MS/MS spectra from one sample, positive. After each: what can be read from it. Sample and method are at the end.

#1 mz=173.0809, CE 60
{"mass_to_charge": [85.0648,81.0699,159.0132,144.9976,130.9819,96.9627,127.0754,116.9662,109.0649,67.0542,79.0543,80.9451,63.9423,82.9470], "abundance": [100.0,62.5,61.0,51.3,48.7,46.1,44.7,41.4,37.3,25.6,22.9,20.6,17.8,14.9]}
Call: Tentative composition C8H13O4+. The spectrum may be mixed. Elutes at 3.6 min.
Fragment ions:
  127.0754 C7H11O2+
  109.0649 C7H9O+
  85.0648 C5H9O+
  81.0699 C6H9+
  79.0543 C6H7+
  67.0542 C5H7+

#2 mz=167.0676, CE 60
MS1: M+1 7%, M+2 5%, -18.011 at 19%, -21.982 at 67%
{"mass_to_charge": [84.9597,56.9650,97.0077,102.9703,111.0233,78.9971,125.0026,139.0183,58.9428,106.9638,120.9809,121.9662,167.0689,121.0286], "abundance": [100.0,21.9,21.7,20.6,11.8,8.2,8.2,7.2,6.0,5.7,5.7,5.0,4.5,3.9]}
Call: The ion is C7H12NaO3+. This ion alone may not settle the call. Some main peaks are unassigned, so the spectrum may be mixed. Elutes at 3.7 min.

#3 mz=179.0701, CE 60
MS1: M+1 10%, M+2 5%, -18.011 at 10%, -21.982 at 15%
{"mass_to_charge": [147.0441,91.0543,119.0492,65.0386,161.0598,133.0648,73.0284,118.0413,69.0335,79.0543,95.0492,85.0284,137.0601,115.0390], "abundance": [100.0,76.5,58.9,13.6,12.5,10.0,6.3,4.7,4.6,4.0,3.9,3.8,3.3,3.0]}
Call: [M+H]+ of C10H10O3; best candidate, uncertain: Methyl 4-hydroxycinnamate, COC(=O)C=Cc1ccc(O)cc1. Elutes at 3.5 min.
Fragment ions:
  161.0598 C10H9O2+
  147.0441 C9H7O2+
  133.0648 C9H9O+
  119.0492 C8H7O+
  91.0543 C7H7+
  79.0543 C6H7+
  73.0284 C3H5O2+
  69.0335 C4H5O+
  65.0386 C5H5+
Possible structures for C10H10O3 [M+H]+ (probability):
  0.67 Methyl 4-hydroxycinnamate, COC(=O)C=Cc1ccc(O)cc1
  0.33 not listed

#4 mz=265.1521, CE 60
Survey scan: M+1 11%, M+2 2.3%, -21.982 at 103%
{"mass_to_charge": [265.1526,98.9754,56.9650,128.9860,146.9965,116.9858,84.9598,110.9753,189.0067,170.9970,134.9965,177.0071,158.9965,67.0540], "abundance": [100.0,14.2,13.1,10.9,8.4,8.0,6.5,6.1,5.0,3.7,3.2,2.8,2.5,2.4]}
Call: The ion is C12H22N2NaO3+. This ion alone may not settle the call. Elutes at 3.7 min.

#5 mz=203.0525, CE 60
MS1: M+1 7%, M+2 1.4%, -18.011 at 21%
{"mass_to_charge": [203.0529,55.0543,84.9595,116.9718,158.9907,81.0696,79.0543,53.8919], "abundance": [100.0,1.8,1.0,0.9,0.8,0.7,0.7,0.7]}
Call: The ion is C6H12NaO6+. This scan alone may not settle the call. Elutes at 3.4 min.
Fragment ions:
  203.0529 C6H12NaO6+ (precursor)
  158.9907 C3H4NaO6+
  55.0543 C4H7+

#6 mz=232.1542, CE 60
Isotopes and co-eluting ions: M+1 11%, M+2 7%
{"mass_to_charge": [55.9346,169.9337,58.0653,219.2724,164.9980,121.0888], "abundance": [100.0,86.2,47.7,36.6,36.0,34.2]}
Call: Tentative composition C11H22NO4+. This scan alone may not settle the call. Some main peaks are unassigned, so the spectrum may be mixed. Elutes at 3.6 min.

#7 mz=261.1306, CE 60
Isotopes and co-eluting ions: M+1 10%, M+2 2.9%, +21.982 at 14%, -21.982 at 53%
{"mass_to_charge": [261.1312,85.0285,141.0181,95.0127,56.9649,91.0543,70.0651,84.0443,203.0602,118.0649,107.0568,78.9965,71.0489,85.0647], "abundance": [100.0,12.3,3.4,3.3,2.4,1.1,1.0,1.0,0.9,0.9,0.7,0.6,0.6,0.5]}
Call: Tentative composition C10H22NaO6+. Elutes at 3.5 min.
Fragment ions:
  261.1312 C10H22NaO6+ (precursor)
  95.0127 C5H3O2+
  91.0543 C7H7+
  85.0647 C5H9O+
  85.0285 C4H5O2+
  71.0489 C4H7O+

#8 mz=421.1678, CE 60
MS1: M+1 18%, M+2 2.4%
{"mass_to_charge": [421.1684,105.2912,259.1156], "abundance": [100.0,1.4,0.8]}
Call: Tentative composition C16H30NaO11+. This scan alone may not settle the call. Elutes at 3.7 min.

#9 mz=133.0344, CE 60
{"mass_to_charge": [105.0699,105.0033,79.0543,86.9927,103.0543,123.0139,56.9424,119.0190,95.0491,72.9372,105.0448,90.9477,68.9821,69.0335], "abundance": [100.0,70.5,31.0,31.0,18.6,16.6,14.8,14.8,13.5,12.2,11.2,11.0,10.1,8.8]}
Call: Reads as magnesium adduct ion (MgC3H9O4+). The spectrum may be mixed. Elutes at 3.6 min.

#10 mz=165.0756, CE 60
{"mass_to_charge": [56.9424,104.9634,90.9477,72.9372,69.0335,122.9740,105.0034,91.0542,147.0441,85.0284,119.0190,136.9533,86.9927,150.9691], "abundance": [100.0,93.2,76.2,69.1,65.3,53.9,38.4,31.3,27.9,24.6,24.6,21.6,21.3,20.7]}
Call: Ion C6H13O5+, likely [M+H]+ of C6H12O5; structure open. Some main peaks are unassigned, so the spectrum may be mixed. The spectrum may be mixed. Elutes at 3.5 min.

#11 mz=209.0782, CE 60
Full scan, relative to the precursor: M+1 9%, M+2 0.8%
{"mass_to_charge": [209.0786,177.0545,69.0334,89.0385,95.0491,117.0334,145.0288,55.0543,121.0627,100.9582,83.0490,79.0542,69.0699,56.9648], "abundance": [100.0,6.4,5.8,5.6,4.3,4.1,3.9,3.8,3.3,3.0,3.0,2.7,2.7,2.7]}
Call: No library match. No formula scored well. Fragments with one fitting formula: 95.0491 C6H7O+, 83.0490 C5H7O+, 79.0542 C6H7+, 69.0699 C5H9+, 69.0334 C4H5O+, 55.0543 C4H7+. Elutes at 3.6 min.

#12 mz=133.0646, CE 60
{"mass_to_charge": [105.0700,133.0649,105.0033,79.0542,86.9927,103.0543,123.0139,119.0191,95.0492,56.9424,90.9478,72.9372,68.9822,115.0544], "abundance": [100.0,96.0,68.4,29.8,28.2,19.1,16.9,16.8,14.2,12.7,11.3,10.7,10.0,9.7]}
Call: The ion is C9H9O+. The spectrum may be mixed. Elutes at 3.6 min.

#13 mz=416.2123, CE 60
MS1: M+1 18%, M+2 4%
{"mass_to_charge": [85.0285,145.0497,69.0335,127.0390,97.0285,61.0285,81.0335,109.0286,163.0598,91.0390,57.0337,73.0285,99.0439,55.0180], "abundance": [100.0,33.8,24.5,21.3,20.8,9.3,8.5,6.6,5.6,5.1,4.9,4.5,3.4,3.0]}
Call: Tentatively CCCCOC1OC(CO)C(OC2OC(CO)C(O)C(O)C2O)C(O)C1O or a related isomer (C16H30O11, [M+NH4]+). Elutes at 3.7 min.
Fragment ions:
  163.0598 C6H11O5+
  145.0497 C6H9O4+
  127.0390 C6H7O3+
  109.0286 C6H5O2+
  97.0285 C5H5O2+
  91.0390 C3H7O3+
  85.0285 C4H5O2+
  81.0335 C5H5O+
  73.0285 C3H5O2+
  69.0335 C4H5O+
  61.0285 C2H5O2+
  57.0337 C3H5O+
Possible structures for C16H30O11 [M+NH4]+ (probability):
  0.34 CCCCOC1OC(CO)C(OC2OC(CO)C(O)C(O)C2O)C(O)C1O
  0.66 not listed

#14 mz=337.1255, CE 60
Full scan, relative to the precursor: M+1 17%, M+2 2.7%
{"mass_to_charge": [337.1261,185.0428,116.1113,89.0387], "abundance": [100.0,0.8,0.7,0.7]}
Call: Tentatively OCCCc1ccc(OC2OC(CO)C(O)C(O)C2O)cc1 or a related isomer (C15H22O7, [M+Na]+). This ion alone may not settle the call. Elutes at 3.6 min.
Fragment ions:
  337.1261 C15H22NaO7+ (precursor)
  185.0428 C6H10NaO5+
  89.0387 C7H5+

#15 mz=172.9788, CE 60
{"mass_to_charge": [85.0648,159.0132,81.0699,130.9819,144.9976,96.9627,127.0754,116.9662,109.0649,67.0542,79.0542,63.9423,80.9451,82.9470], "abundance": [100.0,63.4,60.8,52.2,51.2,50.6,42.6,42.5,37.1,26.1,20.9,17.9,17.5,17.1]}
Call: Reads as inorganic or metal-containing ion. The spectrum may be mixed. Elutes at 3.7 min.

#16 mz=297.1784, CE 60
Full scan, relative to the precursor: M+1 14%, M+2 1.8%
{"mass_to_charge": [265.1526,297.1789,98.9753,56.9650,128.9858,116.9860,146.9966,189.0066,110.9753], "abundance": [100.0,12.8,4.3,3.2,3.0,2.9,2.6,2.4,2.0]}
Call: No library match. Ranked ion formulas (unconfirmed): C13H26N2NaO4+ 0.09. Neutral losses: CH4O to 265.1526. Elutes at 3.7 min.

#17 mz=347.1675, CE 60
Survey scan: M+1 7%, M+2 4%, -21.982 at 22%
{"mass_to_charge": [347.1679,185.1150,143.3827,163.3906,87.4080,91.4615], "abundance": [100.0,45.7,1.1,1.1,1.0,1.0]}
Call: The ion is C14H28NaO8+. This scan alone may not settle the call. Elutes at 3.4 min.
Fragment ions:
  347.1679 C14H28NaO8+ (precursor)
  185.1150 C8H18NaO3+

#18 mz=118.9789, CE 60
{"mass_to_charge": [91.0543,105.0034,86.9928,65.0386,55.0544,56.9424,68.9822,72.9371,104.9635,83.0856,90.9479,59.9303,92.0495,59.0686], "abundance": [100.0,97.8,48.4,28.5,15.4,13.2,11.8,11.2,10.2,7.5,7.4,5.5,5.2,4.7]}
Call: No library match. No formula scored well. The spectrum may be mixed. Elutes at 3.5 min.

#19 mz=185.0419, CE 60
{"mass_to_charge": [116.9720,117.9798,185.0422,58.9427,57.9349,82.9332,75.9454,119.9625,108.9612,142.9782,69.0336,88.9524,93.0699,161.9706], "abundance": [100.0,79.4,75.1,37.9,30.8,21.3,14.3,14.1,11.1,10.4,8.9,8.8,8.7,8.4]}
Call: Tentative composition C6H10NaO5+. This scan alone may not settle the call. The spectrum may be mixed. Elutes at 3.4 min.

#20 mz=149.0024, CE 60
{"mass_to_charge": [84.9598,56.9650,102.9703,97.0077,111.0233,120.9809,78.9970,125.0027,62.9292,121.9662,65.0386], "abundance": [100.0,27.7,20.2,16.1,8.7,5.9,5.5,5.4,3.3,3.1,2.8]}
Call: Reads as calcium adduct ion (CaC5H5N2O+). The spectrum may be mixed. Elutes at 3.4 min.

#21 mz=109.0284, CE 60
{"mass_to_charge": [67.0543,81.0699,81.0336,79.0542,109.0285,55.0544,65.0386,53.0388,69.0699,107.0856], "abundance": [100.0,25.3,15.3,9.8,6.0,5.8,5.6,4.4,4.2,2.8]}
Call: The ion is C6H5O2+. This scan alone may not settle the call. Some main peaks are unassigned, so the spectrum may be mixed. The spectrum may be mixed. Elutes at 3.4 min.

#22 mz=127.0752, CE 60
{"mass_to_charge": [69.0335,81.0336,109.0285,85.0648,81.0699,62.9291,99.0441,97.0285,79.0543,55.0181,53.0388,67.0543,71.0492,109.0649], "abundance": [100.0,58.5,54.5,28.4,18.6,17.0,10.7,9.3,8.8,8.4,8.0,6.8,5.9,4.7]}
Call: Ion C7H11O2+, likely [M+H]+ of C7H10O2; structure open. The spectrum may be mixed. Elutes at 3.6 min.
Fragment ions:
  109.0649 C7H9O+
  99.0441 C5H7O2+
  97.0285 C5H5O2+
  85.0648 C5H9O+
  81.0699 C6H9+
  81.0336 C5H5O+
  79.0543 C6H7+
  71.0492 C4H7O+
  69.0335 C4H5O+
  67.0543 C5H7+
  55.0181 C3H3O+
  53.0388 C4H5+
Possible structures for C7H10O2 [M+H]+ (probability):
  0.14 2-(Ethoxymethyl)furan, CCOCc1ccco1
  0.14 6-oxohept-3-enal, CC(=O)CC=CCC=O
  0.12 4-hydroxyhepta-3,5-dien-2-one, CC=CC(O)=CC(C)=O
  0.60 not listed

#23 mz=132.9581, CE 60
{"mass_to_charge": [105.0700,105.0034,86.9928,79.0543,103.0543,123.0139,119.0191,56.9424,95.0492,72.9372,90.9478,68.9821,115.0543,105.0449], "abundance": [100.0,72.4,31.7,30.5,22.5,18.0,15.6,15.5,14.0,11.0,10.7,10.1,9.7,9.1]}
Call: Reads as iron adduct ion (FeC2H5O3+). This scan alone may not settle the call. The spectrum may be mixed. Elutes at 3.6 min.

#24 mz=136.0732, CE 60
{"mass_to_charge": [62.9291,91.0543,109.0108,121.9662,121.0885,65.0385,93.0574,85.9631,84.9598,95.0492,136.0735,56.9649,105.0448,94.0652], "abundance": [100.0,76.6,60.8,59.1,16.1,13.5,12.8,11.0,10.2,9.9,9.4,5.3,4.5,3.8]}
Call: The ion is C6H11NNaO+. This ion alone may not settle the call. The spectrum may be mixed. Elutes at 3.4 min.

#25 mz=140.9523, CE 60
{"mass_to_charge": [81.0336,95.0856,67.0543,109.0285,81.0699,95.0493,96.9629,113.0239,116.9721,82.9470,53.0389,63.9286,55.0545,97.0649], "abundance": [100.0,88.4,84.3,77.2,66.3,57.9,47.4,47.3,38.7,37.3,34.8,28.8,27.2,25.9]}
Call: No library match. No formula scored well. Neutral losses: CO2 to 96.9629. The spectrum may be mixed. Elutes at 3.5 min.

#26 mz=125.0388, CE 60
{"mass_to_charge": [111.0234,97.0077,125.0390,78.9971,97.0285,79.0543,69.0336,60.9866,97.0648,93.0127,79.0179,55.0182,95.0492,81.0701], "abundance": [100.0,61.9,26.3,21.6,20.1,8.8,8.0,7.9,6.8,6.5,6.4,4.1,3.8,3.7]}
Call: Reads as aluminium adduct ion (AlC2H10O4+). The spectrum may be mixed. Elutes at 3.3 min.

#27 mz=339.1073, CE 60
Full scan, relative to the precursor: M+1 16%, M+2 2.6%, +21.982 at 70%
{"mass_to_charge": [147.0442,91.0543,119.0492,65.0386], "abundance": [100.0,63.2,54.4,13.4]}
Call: Tentatively 4-P-Coumaroylquinic acid, O=C(C=Cc1ccc(O)cc1)OC1C(O)CC(O)(C(=O)O)CC1O or a related isomer (C16H18O8, [M+H]+). Elutes at 3.5 min.
Fragment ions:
  147.0442 C9H7O2+
  119.0492 C8H7O+
  91.0543 C7H7+
  65.0386 C5H5+
Possible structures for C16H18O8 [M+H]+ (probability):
  0.30 O=C(C=Cc1ccc(O)cc1)OC1CC(O)(C(=O)O)CC(O)C1O
  0.12 4-P-Coumaroylquinic acid, O=C(C=Cc1ccc(O)cc1)OC1C(O)CC(O)(C(=O)O)CC1O
  0.58 not listed

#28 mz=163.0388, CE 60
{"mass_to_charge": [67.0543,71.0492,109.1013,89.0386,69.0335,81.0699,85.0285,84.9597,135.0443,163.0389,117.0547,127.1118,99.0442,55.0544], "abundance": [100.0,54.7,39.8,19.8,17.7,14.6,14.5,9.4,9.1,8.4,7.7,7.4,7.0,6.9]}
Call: Tentative composition C9H7O3+. The spectrum may be mixed. Elutes at 3.4 min.

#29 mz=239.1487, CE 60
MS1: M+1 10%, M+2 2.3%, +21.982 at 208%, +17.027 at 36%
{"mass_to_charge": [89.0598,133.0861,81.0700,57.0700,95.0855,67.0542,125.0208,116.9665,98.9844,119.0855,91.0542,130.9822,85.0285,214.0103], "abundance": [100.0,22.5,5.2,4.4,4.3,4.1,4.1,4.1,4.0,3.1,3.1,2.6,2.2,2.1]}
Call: [M+H]+ of C10H22O6, probably pentaethylene glycol, OCCOCCOCCOCCOCCO. Elutes at 3.5 min.
Fragment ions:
  133.0861 C6H13O3+ (*CCOCCOCCO)
  95.0855 C7H11+
  89.0598 C4H9O2+ (*CCOCCO)
  81.0700 C6H9+
  67.0542 C5H7+
  57.0700 C4H9+
Possible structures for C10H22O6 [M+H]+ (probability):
  0.87 pentaethylene glycol, OCCOCCOCCOCCOCCO
  0.13 not listed

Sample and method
Instrument: Thermo Q Exactive Orbitrap
Study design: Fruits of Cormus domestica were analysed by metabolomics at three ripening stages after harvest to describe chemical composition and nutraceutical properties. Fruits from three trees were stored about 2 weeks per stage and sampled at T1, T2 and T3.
Run type: pooled QC
Method: positive mode, data-dependent top5 MS2
Run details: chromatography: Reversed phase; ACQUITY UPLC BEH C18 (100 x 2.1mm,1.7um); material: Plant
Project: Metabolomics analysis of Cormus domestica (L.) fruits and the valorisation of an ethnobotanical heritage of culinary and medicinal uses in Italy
